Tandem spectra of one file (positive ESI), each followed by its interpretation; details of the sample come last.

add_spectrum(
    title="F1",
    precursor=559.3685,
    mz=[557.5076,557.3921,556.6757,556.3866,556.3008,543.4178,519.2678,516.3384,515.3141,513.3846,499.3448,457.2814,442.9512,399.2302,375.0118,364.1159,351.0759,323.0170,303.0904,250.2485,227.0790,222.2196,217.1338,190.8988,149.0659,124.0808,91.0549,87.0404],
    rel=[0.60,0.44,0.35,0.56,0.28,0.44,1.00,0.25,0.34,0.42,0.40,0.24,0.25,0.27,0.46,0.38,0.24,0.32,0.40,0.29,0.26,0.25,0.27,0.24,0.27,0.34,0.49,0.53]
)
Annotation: Mass differences fit C2H4O2 to 499.3448. Small ions: 91.0549 C7H7+. Often a marker: 91.0549 (benzyl or tropylium); isomers are possible. Elutes at 10.2 min.

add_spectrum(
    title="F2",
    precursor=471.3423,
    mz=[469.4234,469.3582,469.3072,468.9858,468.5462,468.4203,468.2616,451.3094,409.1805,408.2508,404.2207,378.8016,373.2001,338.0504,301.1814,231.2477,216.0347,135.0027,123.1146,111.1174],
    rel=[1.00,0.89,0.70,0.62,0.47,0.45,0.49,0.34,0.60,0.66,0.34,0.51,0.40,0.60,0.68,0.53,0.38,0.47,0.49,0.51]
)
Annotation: Ion formula probably C30H47O4+. A better scan would help confirm this. Elutes at 10.2 min.

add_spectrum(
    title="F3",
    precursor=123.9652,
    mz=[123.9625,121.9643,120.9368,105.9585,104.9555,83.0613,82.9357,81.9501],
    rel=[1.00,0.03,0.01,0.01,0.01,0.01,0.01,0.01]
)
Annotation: Likely inorganic or metal-containing ion. Estimated probability 0.80. Elutes at 10.2 min.

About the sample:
Sample origin: Homo sapiens
Acquired on: maXis impact HD
Extract: 90% ethanol-water
Method: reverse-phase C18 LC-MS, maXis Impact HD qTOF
Material: stool (fecal swab)
Title: American Gut Phase 1 - Metabolomics
Keywords: human, stool, fecal, metabolome
